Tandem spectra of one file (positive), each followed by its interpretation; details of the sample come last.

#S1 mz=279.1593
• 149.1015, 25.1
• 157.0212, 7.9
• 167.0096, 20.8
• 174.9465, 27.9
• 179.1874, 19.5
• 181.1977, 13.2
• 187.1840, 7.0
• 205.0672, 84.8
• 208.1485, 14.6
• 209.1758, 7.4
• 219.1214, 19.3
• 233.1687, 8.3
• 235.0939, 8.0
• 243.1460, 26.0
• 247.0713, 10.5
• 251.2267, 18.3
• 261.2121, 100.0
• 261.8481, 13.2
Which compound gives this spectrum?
Best ion formula, uncertain: C16H23O4+. This scan alone may not settle the call. Some main peaks are unassigned, so the spectrum may be mixed. Retention time: 9.4 min.

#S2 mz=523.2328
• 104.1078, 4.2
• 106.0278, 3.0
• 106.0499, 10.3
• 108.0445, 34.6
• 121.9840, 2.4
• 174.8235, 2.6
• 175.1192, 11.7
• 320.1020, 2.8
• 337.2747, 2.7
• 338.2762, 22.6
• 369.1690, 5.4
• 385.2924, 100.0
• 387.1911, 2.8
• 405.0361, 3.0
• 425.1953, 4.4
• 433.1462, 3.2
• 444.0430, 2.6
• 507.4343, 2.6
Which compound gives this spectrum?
By mass alone: 108.0445 C6H6NO+, 106.0499 C3H8NO3+. No formula scored well. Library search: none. Retention time: 9.6 min.

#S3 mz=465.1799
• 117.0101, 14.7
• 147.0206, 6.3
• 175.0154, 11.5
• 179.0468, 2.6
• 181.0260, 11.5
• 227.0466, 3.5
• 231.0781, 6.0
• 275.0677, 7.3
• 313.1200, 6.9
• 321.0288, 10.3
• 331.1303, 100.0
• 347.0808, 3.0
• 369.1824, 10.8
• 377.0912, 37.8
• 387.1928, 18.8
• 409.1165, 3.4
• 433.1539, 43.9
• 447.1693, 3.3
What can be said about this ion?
Neutral losses: CH4O to 433.1539. Candidate ion formulas, none certain: C20H35O8P2+ 0.62. If right, neutral C20H34O8P2, [M+H]+. Assuming C20H35O8P2+: main product ions: 433.1539 C19H31O7P2+, 377.0912 C15H23O7P2+, 369.1824 C19H30O5P+, 321.0288 C11H15O7P2+, 313.1200 C15H22O5P+, 231.0781 C10H16O4P+, 181.0260 C5H10O5P+, 175.0154 C6H8O4P+, 147.0206 C5H8O3P+. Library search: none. Retention time: 9.6 min.

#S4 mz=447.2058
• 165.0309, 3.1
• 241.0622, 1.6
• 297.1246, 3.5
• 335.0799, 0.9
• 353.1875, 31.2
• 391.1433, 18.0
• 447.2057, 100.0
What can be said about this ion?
Neutral losses: C4H8 to 391.1433. Candidate ion formulas, none certain: C21H37O6P2+ 0.37. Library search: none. Retention time: 9.7 min.

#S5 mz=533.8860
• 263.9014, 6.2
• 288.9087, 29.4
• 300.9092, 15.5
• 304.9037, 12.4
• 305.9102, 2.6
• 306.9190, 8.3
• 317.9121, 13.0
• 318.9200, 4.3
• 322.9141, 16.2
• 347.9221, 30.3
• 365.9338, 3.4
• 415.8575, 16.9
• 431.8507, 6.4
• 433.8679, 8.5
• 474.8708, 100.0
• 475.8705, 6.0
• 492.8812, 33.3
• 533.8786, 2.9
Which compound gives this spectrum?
Reads as inorganic or metal-containing ion. (p = 0.80). Retention time: 9.8 min.

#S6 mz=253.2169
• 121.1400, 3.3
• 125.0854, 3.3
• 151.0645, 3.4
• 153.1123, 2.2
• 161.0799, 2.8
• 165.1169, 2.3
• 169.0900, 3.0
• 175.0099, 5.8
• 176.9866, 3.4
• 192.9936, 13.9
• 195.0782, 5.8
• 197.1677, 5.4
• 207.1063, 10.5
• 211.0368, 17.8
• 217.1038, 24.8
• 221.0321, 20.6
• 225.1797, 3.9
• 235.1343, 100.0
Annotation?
Best ion formula, uncertain: C16H29O2+. This scan alone may not settle the call. Some main peaks are unassigned, so the spectrum may be mixed. Retention time: 9.9 min.

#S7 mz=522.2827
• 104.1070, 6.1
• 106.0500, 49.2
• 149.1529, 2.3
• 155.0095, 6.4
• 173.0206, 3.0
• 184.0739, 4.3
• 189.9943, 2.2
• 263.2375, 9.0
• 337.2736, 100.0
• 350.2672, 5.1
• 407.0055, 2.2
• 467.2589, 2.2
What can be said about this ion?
A weak lead: LPS 18:2, C24H44NO9P, [M+H]+. This spectrum alone may not be enough to confirm it. (p = 0.57). Retention time: 10.0 min.
Assigned peaks: 337.2736 C21H37O3+ | 263.2375 C18H31O+ | 184.0739 C5H15NO4P+ | 155.0095 C3H8O5P+ | 106.0500 C3H8NO3+ | 104.1070 C5H14NO+

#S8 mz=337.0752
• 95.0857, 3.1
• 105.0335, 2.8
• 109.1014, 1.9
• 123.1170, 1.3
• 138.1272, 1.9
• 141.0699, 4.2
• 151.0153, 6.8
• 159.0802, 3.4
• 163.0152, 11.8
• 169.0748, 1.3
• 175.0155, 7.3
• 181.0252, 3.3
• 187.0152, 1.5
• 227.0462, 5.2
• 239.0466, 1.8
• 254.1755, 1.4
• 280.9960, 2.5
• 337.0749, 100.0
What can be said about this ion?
By mass alone: 141.0699 C11H9+, 123.1170 C9H15+, 109.1014 C8H13+, 95.0857 C7H11+. No formula scored well. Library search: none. Retention time: 10.1 min.

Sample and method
Organism or sample type: Homo sapiens
Acquired on: LTQ Orbitrap Velos
Preparation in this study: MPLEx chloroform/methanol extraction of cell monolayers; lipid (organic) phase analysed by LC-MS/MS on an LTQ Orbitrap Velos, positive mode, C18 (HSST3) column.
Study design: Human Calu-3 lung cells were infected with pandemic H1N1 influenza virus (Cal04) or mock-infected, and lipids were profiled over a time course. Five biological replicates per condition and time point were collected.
Sample: strain: Calu-3; material: cultured lung cells, lipid extract; method: lipidomics LC-MS/MS, positive mode, C18 column, LTQ Orbitrap Velos; treatment: mock infection; time: 36 h; extract: MPLEx chloroform/methanol, organic phase (lipids)
Data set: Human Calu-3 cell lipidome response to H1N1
Keywords: omics, lipidomics, H7N9
Repository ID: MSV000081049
